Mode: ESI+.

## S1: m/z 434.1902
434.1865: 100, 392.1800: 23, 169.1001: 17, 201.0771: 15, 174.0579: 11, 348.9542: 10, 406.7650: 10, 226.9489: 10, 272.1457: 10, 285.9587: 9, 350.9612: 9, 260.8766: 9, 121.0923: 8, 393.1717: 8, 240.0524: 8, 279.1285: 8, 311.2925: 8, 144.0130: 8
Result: Best ion formula, uncertain: C25H28N3O2S+. A better scan would help confirm this. It comes off at 0.7 min.

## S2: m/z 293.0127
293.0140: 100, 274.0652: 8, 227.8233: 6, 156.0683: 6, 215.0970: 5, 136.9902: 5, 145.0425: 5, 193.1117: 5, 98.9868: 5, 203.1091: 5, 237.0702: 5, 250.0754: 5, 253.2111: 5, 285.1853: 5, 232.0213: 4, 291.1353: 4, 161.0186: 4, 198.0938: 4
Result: The ion is C9H10N4NaO2S2+. This ion alone may not settle the call. It comes off at 2.5 min.

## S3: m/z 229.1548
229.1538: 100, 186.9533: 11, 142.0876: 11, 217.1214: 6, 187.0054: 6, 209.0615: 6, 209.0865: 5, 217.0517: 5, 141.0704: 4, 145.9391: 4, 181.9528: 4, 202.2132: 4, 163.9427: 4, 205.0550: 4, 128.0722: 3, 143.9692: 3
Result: The ion is C11H21N2O3+. A better scan would help confirm this. It comes off at 0.5 min.

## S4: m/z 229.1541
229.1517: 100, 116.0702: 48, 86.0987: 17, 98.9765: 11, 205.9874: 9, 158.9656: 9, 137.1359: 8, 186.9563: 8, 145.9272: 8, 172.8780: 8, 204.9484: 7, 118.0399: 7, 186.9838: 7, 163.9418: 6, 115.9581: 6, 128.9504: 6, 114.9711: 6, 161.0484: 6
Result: Small ions: 116.0702 C5H10NO2+. No confident formula. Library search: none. It comes off at 1.9 min.

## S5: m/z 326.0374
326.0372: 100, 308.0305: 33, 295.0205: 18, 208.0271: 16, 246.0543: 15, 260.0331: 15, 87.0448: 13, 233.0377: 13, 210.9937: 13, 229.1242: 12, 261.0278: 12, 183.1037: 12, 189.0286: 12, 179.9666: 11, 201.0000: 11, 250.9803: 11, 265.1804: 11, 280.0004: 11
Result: Best ion formula, uncertain: C11H12N5O3S2+. A better scan would help confirm this. It comes off at 2.0 min.

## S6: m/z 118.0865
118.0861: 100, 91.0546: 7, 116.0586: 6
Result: The ion is C5H12NO2+. A better scan would help confirm this. It comes off at 2.7 min.

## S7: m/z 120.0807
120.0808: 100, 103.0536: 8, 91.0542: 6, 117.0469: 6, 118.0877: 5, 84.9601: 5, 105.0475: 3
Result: The ion is C8H10N+. It comes off at 0.6 min.

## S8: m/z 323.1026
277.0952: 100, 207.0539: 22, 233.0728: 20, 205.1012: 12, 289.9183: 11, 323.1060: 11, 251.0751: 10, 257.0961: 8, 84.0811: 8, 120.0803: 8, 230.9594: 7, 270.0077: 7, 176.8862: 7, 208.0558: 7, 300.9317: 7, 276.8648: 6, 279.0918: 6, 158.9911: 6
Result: Likely formula C18H14N2O4 ([M+H]+, ion C18H15N2O4+). It comes off at 1.8 min.

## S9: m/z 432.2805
415.2538: 100 C18H39O10+ (loss of NH3), 432.2804: 37 precursor, 133.0864: 32 C6H13O3+, 89.0601: 27 C4H9O2+, 416.2573: 20, 177.1121: 17 C8H17O4+, 221.1368: 6, 417.2592: 4, 265.1646: 3, 371.2271: 3, 327.1993: 3, 134.0900: 2, 309.1914: 2, 239.1499: 1, 87.0432: 1, 178.1148: 1
Result: [M+NH4]+ of C18H38O10, probably Nonaethylene glycol, OCCOCCOCCOCCOCCOCCOCCOCCOCCO. (p = 0.87). It comes off at 2.6 min.
Possible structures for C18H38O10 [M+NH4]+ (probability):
- Nonaethylene glycol, OCCOCCOCCOCCOCCOCCOCCOCCOCCO, p=0.87
- not listed, p=0.13

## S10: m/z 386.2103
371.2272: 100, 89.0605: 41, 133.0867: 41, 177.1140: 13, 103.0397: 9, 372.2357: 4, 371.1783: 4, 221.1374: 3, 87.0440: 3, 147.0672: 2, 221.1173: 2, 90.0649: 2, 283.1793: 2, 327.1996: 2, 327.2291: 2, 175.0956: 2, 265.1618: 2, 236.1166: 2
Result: Probably not a sample metabolite as such: magnesium adduct ion, MgC13H34N2O9+. A better scan would help confirm this. (p = 0.73). It comes off at 2.5 min.

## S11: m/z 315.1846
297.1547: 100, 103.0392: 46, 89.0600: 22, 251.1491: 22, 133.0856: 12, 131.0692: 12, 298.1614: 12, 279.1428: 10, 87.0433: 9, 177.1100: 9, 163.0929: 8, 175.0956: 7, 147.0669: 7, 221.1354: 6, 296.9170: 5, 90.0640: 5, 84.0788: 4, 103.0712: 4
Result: Probably not a sample metabolite as such: magnesium adduct ion, MgC15H31O3S+. (p = 0.50). It comes off at 2.2 min.

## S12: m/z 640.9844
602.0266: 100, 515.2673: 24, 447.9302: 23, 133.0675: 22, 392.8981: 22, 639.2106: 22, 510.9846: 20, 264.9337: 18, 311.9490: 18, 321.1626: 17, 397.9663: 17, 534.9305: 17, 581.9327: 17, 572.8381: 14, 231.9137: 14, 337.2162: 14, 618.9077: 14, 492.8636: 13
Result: Reads as inorganic or metal-containing ion. (p = 0.65). It comes off at 1.3 min.

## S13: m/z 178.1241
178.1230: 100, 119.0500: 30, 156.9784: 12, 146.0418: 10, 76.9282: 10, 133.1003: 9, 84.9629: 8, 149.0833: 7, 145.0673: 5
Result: Precursor loses C3H9N to 119.0500. No confident formula. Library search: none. It comes off at 2.2 min.

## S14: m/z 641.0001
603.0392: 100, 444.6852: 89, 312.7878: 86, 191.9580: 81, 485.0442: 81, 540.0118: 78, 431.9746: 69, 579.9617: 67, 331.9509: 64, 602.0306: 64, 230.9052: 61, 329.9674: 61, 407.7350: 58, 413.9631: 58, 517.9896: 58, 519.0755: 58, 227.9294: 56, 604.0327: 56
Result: Reads as inorganic or metal-containing ion. (p = 0.65). It comes off at 1.2 min.

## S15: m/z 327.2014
327.2015: 100 precursor, 133.0863: 84 C6H13O3+, 89.0598: 81 C4H9O2+, 177.1132: 37, 239.1479: 10 C10H23O6+ (loss of C4H8O2), 221.1379: 9 C10H21O5+, 283.1775: 7, 178.1165: 6, 90.0633: 4, 134.0878: 4, 175.1006: 3, 87.0427: 3, 222.1417: 2, 195.1245: 2, 283.1428: 2, 265.1705: 1, 220.0223: 1, 234.0966: 1
Result: Best structure, with high confidence: heptaethylene glycol, OCCOCCOCCOCCOCCOCCOCCO (C14H30O8, [M+H]+). A better scan would help confirm this. (p = 0.92). It comes off at 2.3 min.
Possible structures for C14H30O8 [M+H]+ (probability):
- heptaethylene glycol, OCCOCCOCCOCCOCCOCCOCCO, p=0.92
- not listed, p=0.08

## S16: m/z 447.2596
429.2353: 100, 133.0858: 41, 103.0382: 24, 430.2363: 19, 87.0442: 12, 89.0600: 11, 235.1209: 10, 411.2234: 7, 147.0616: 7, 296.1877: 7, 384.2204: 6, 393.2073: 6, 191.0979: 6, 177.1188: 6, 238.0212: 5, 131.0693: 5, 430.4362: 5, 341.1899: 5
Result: Small ions: 133.0858 C6H13O3+, 103.0382 C4H7O3+, 89.0600 C4H9O2+, 87.0442 C4H7O2+. No confident formula. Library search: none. It comes off at 2.6 min.

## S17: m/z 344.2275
327.2014: 100 C14H31O8+ (loss of NH3), 89.0597: 43 C4H9O2+, 133.0864: 27 C6H13O3+, 328.2050: 14, 177.1127: 13 C8H17O4+, 344.2255: 6 precursor, 309.1866: 4, 90.0622: 3, 134.0908: 3, 329.2066: 2, 239.1435: 2, 265.1531: 2, 327.2592: 1, 133.0616: 1, 201.1329: 1, 140.9232: 1, 283.1890: 1, 147.1077: 1
Result: [M+NH4]+ of C14H30O8, probably heptaethylene glycol, OCCOCCOCCOCCOCCOCCOCCO. A better scan would help confirm this. (p = 0.89). It comes off at 2.3 min.
Possible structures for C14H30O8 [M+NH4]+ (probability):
- heptaethylene glycol, OCCOCCOCCOCCOCCOCCOCCO, p=0.89
- not listed, p=0.11

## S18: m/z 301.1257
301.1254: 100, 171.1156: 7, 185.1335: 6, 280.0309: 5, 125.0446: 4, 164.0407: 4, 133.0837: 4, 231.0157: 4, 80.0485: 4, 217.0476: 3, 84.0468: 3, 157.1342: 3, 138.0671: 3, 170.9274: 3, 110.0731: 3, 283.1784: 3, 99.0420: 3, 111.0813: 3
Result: Best ion formula, uncertain: C12H22NaO7+. This ion alone may not settle the call. It comes off at 2.4 min.

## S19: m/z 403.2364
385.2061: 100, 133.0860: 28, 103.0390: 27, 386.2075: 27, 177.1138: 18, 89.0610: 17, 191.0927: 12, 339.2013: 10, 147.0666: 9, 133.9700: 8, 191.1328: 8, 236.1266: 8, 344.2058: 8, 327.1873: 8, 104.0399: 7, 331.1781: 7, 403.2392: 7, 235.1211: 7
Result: Probably not a sample metabolite as such: magnesium adduct ion, MgC14H36N4O6Na+. (p = 0.73). It comes off at 2.5 min.

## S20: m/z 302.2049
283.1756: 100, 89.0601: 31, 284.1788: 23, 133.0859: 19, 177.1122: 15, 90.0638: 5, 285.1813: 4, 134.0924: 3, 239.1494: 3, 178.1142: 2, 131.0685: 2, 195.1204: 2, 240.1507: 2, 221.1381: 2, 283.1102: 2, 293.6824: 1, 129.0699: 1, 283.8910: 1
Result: Probably not a sample metabolite as such: magnesium adduct ion, MgC16H31O2Na+. (p = 0.53). It comes off at 2.2 min.

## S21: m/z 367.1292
321.1226: 100 C19H17N2O3+ (loss of CH2O2), 233.0710: 25 C15H9N2O+, 277.0958: 22 C17H13N2O2+ (loss of C3H6O3), 322.1224: 12, 189.0475: 9, 251.0807: 8 C15H11N2O2+, 207.0523: 8, 321.0677: 7, 163.0275: 7, 337.2039: 7, 231.0673: 5, 365.1465: 5, 339.2203: 5, 130.0569: 4, 308.1093: 4, 222.0798: 4, 86.0978: 3, 99.9891: 3
Result: Best ion formula, uncertain: C20H19N2O5+. A better scan would help confirm this. (p = 0.81). It comes off at 2.2 min.

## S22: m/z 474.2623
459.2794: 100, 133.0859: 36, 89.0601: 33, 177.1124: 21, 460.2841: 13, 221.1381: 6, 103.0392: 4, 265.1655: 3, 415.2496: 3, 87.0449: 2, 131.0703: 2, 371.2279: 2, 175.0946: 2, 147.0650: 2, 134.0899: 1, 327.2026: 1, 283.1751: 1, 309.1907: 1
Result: Small ions: 133.0859 C6H13O3+, 89.0601 C4H9O2+. No confident formula. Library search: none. It comes off at 2.7 min.

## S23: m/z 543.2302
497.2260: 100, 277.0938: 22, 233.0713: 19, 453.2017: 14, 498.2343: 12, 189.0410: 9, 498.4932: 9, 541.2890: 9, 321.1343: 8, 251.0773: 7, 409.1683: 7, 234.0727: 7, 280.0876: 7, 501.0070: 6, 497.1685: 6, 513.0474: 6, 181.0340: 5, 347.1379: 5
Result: Candidate ion formulas, none certain: C26H36N2NaO9+ 0.14. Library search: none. It comes off at 2.7 min.

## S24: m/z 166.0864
120.0803: 100 C8H10N+ phenylalanine immonium, 166.0869: 39 precursor, 84.9604: 15, 125.9834: 13, 149.0543: 6, 143.9927: 6, 149.0744: 5, 87.0292: 4, 93.9266: 4, 143.0548: 3, 121.0805: 3, 152.9645: 3, 102.9692: 2, 117.0678: 2, 120.9534: 2, 126.0208: 2, 103.0358: 2
Result: [M+H]+ of C9H11NO2, probably Phenylalanine, NC(Cc1ccccc1)C(=O)O. A better scan would help confirm this. (p = 0.85). It comes off at 0.6 min.
Possible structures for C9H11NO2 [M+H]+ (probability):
- Phenylalanine, NC(Cc1ccccc1)C(=O)O, p=0.85
- not listed, p=0.15

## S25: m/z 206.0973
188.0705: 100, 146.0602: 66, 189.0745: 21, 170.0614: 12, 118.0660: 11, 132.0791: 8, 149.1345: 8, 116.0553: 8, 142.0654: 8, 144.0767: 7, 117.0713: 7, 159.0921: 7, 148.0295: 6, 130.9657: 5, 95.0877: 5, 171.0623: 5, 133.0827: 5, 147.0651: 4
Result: Small ions: 144.0767 C5H10N3O2+. No confident formula. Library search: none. It comes off at 1.5 min.

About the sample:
Organism or sample type: Homo sapiens
MS platform: maXis
Study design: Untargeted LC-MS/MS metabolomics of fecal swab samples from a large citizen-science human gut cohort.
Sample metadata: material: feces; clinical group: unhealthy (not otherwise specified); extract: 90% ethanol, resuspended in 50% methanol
Dataset: AmericanGut3K dataset
MassIVE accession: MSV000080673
